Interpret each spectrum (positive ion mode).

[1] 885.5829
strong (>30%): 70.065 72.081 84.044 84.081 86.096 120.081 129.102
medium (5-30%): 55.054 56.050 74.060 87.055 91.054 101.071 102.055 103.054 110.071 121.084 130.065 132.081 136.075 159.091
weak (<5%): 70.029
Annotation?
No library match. No confident formula. Small ions: 159.091 C10H11N2+, 136.075 C8H10NO+, 132.081 C9H10N+, 130.065 C9H8N+, 129.102 C6H13N2O+, 120.081 C8H10N+, 110.071 C5H8N3+, 103.054 C8H7+, 102.055 C4H8NO2+, 101.071 C4H9N2O+, 91.054 C7H7+, 87.055 C3H7N2O+, 86.096 C5H12N+, 84.081 C5H10N+, 84.044 C4H6NO+, 74.060 C3H8NO+, 72.081 C4H10N+, 70.065 C4H8N+, 56.050 C3H6N+, 55.054 C4H7+. Commonly read as 159.091 (tryptophan immonium), 136.075 (tyrosine immonium), 120.081 (phenylalanine immonium), though other structures fit. tR 4.7 min.

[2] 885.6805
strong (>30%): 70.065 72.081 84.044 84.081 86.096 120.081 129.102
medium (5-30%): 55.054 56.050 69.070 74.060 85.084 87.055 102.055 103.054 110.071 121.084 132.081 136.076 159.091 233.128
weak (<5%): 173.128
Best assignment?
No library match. No confident formula. Small ions: 159.091 C10H11N2+, 136.076 C8H10NO+, 132.081 C9H10N+, 129.102 C6H13N2O+, 120.081 C8H10N+, 110.071 C5H8N3+, 103.054 C8H7+, 102.055 C4H8NO2+, 87.055 C3H7N2O+, 86.096 C5H12N+, 84.081 C5H10N+, 84.044 C4H6NO+, 74.060 C3H8NO+, 72.081 C4H10N+, 70.065 C4H8N+, 69.070 C5H9+, 56.050 C3H6N+, 55.054 C4H7+. Commonly read as 136.076 (tyrosine immonium), 120.081 (phenylalanine immonium), 86.096 (leucine or isoleucine immonium), though other structures fit. tR 4.7 min.

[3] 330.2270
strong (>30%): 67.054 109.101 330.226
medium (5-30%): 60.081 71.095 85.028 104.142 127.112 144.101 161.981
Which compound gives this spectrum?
Ion C17H32NO5+, likely [M+H]+ of C17H31NO5; structure open. tR 4.8 min.
Peaks: 330.226: precursor; 144.101: C7H14NO2+ (C10H18O3 lost); 127.112: C8H15O+; 109.101: C8H13+; 85.028: C4H5O2+; 67.054: C5H7+; 60.081: C3H10N+

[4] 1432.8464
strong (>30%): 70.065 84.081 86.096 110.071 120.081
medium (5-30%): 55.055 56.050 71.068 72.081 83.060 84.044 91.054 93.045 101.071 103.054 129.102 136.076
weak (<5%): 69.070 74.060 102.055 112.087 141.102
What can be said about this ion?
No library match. No confident formula. Small ions: 136.076 C8H10NO+, 129.102 C6H13N2O+, 120.081 C8H10N+, 110.071 C5H8N3+, 103.054 C8H7+, 101.071 C4H9N2O+, 93.045 C5H5N2+, 91.054 C7H7+, 86.096 C5H12N+, 84.081 C5H10N+, 84.044 C4H6NO+, 83.060 C4H7N2+, 72.081 C4H10N+, 70.065 C4H8N+, 56.050 C3H6N+, 55.055 C4H7+. Commonly read as 136.076 (tyrosine immonium), 120.081 (phenylalanine immonium), 110.071 (histidine immonium), though other structures fit. tR 4.8 min.

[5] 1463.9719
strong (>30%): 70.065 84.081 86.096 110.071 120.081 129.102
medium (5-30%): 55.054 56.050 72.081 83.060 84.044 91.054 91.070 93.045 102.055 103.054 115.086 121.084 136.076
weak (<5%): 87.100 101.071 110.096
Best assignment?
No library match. No confident formula. Small ions: 136.076 C8H10NO+, 129.102 C6H13N2O+, 120.081 C8H10N+, 115.086 C5H11N2O+, 110.071 C5H8N3+, 103.054 C8H7+, 102.055 C4H8NO2+, 93.045 C5H5N2+, 91.054 C7H7+, 86.096 C5H12N+, 84.081 C5H10N+, 84.044 C4H6NO+, 83.060 C4H7N2+, 72.081 C4H10N+, 70.065 C4H8N+, 56.050 C3H6N+, 55.054 C4H7+. Commonly read as 136.076 (tyrosine immonium), 120.081 (phenylalanine immonium), 110.071 (histidine immonium), though other structures fit. tR 4.9 min.

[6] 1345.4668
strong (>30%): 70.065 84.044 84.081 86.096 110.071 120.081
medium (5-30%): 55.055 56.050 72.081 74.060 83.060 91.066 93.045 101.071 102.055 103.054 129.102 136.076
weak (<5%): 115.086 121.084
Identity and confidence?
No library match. No confident formula. Small ions: 136.076 C8H10NO+, 129.102 C6H13N2O+, 120.081 C8H10N+, 110.071 C5H8N3+, 103.054 C8H7+, 102.055 C4H8NO2+, 101.071 C4H9N2O+, 93.045 C5H5N2+, 86.096 C5H12N+, 84.081 C5H10N+, 84.044 C4H6NO+, 83.060 C4H7N2+, 74.060 C3H8NO+, 72.081 C4H10N+, 70.065 C4H8N+, 56.050 C3H6N+, 55.055 C4H7+. Commonly read as 120.081 (phenylalanine immonium), 110.071 (histidine immonium), 86.096 (leucine or isoleucine immonium), though other structures fit. tR 4.9 min.

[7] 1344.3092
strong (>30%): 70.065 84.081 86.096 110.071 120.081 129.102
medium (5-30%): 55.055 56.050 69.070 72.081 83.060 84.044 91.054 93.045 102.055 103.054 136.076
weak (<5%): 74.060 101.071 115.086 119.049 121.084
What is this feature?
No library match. No confident formula. Small ions: 136.076 C8H10NO+, 129.102 C6H13N2O+, 120.081 C8H10N+, 110.071 C5H8N3+, 103.054 C8H7+, 102.055 C4H8NO2+, 93.045 C5H5N2+, 91.054 C7H7+, 86.096 C5H12N+, 84.081 C5H10N+, 84.044 C4H6NO+, 83.060 C4H7N2+, 72.081 C4H10N+, 70.065 C4H8N+, 69.070 C5H9+, 56.050 C3H6N+, 55.055 C4H7+. Commonly read as 136.076 (tyrosine immonium), 120.081 (phenylalanine immonium), 110.071 (histidine immonium), though other structures fit. tR 4.9 min.

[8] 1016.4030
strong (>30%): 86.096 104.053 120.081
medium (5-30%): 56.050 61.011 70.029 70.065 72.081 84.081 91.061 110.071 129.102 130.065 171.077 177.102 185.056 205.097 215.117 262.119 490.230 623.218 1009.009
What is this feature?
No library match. No confident formula. Small ions: 130.065 C9H8N+, 129.102 C6H13N2O+, 120.081 C8H10N+, 110.071 C5H8N3+, 86.096 C5H12N+, 84.081 C5H10N+, 72.081 C4H10N+, 70.065 C4H8N+, 70.029 C3H4NO+, 56.050 C3H6N+. Commonly read as 120.081 (phenylalanine immonium), 86.096 (leucine or isoleucine immonium), 70.065 (proline immonium), though other structures fit. tR 4.9 min.

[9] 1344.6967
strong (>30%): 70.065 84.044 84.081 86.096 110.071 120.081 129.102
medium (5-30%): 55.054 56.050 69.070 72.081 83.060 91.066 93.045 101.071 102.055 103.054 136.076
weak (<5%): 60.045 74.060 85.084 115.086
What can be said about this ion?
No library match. No confident formula. Small ions: 136.076 C8H10NO+, 129.102 C6H13N2O+, 120.081 C8H10N+, 110.071 C5H8N3+, 103.054 C8H7+, 102.055 C4H8NO2+, 101.071 C4H9N2O+, 93.045 C5H5N2+, 86.096 C5H12N+, 84.081 C5H10N+, 84.044 C4H6NO+, 83.060 C4H7N2+, 72.081 C4H10N+, 70.065 C4H8N+, 69.070 C5H9+, 56.050 C3H6N+, 55.054 C4H7+. Commonly read as 120.081 (phenylalanine immonium), 110.071 (histidine immonium), 86.096 (leucine or isoleucine immonium), though other structures fit. tR 4.9 min.

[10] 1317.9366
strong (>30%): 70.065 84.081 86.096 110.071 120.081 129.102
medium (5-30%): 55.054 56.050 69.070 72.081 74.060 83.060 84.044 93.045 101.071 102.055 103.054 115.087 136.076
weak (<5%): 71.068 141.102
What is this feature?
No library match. No confident formula. Small ions: 136.076 C8H10NO+, 129.102 C6H13N2O+, 120.081 C8H10N+, 115.087 C5H11N2O+, 110.071 C5H8N3+, 103.054 C8H7+, 102.055 C4H8NO2+, 101.071 C4H9N2O+, 93.045 C5H5N2+, 86.096 C5H12N+, 84.081 C5H10N+, 84.044 C4H6NO+, 83.060 C4H7N2+, 74.060 C3H8NO+, 72.081 C4H10N+, 70.065 C4H8N+, 69.070 C5H9+, 56.050 C3H6N+, 55.054 C4H7+. Commonly read as 136.076 (tyrosine immonium), 120.081 (phenylalanine immonium), 110.071 (histidine immonium), though other structures fit. tR 4.9 min.

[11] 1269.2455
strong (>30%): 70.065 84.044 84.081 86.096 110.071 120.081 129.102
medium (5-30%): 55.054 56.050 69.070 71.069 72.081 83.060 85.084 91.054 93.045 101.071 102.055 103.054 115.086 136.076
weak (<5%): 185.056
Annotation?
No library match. No confident formula. Small ions: 136.076 C8H10NO+, 129.102 C6H13N2O+, 120.081 C8H10N+, 115.086 C5H11N2O+, 110.071 C5H8N3+, 103.054 C8H7+, 102.055 C4H8NO2+, 101.071 C4H9N2O+, 93.045 C5H5N2+, 91.054 C7H7+, 86.096 C5H12N+, 84.081 C5H10N+, 84.044 C4H6NO+, 83.060 C4H7N2+, 72.081 C4H10N+, 70.065 C4H8N+, 69.070 C5H9+, 56.050 C3H6N+, 55.054 C4H7+. Commonly read as 136.076 (tyrosine immonium), 120.081 (phenylalanine immonium), 110.071 (histidine immonium), though other structures fit. tR 4.9 min.

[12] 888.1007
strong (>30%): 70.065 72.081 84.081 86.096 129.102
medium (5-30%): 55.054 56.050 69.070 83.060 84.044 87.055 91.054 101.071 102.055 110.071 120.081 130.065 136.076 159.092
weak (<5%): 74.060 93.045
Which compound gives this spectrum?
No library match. No confident formula. Small ions: 159.092 C10H11N2+, 136.076 C8H10NO+, 130.065 C9H8N+, 129.102 C6H13N2O+, 120.081 C8H10N+, 110.071 C5H8N3+, 102.055 C4H8NO2+, 101.071 C4H9N2O+, 91.054 C7H7+, 87.055 C3H7N2O+, 86.096 C5H12N+, 84.081 C5H10N+, 84.044 C4H6NO+, 83.060 C4H7N2+, 72.081 C4H10N+, 70.065 C4H8N+, 69.070 C5H9+, 56.050 C3H6N+, 55.054 C4H7+. Commonly read as 136.076 (tyrosine immonium), 120.081 (phenylalanine immonium), 110.071 (histidine immonium), though other structures fit. tR 4.9 min.

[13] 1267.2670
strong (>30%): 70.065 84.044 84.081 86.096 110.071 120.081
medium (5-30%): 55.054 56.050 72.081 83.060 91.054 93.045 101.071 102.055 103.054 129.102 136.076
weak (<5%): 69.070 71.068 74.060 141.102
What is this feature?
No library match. No confident formula. Small ions: 136.076 C8H10NO+, 120.081 C8H10N+, 110.071 C5H8N3+, 103.054 C8H7+, 102.055 C4H8NO2+, 101.071 C4H9N2O+, 93.045 C5H5N2+, 91.054 C7H7+, 86.096 C5H12N+, 84.081 C5H10N+, 84.044 C4H6NO+, 83.060 C4H7N2+, 72.081 C4H10N+, 70.065 C4H8N+, 56.050 C3H6N+, 55.054 C4H7+. Commonly read as 136.076 (tyrosine immonium), 120.081 (phenylalanine immonium), 110.071 (histidine immonium), though other structures fit. tR 4.9 min.

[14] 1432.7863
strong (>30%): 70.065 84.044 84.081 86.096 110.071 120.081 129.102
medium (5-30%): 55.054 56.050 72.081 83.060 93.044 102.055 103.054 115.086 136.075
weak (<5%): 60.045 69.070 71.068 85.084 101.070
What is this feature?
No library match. No confident formula. Small ions: 136.075 C8H10NO+, 129.102 C6H13N2O+, 120.081 C8H10N+, 115.086 C5H11N2O+, 110.071 C5H8N3+, 103.054 C8H7+, 102.055 C4H8NO2+, 93.044 C5H5N2+, 86.096 C5H12N+, 84.081 C5H10N+, 84.044 C4H6NO+, 83.060 C4H7N2+, 72.081 C4H10N+, 70.065 C4H8N+, 56.050 C3H6N+, 55.054 C4H7+. Commonly read as 136.075 (tyrosine immonium), 120.081 (phenylalanine immonium), 110.071 (histidine immonium), though other structures fit. tR 4.9 min.

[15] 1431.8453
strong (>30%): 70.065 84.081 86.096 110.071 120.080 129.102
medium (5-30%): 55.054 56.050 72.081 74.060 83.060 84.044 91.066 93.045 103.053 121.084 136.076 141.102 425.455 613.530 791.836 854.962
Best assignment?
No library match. No confident formula. Small ions: 141.102 C7H13N2O+, 136.076 C8H10NO+, 129.102 C6H13N2O+, 120.080 C8H10N+, 110.071 C5H8N3+, 103.053 C8H7+, 93.045 C5H5N2+, 86.096 C5H12N+, 84.081 C5H10N+, 84.044 C4H6NO+, 83.060 C4H7N2+, 74.060 C3H8NO+, 72.081 C4H10N+, 70.065 C4H8N+, 56.050 C3H6N+, 55.054 C4H7+. Commonly read as 136.076 (tyrosine immonium), 120.080 (phenylalanine immonium), 110.071 (histidine immonium), though other structures fit. tR 5.0 min.

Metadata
Organism: Mus musculus
Acquired on: Q Exactive
Study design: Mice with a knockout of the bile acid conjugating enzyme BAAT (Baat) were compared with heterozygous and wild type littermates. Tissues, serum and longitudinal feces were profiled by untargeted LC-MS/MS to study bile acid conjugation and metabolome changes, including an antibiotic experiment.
This injection: material: jejunum; genotype: Baat knockout; extract: 70% methanol
Study: BAAT knockout mouse metabolome
Accession: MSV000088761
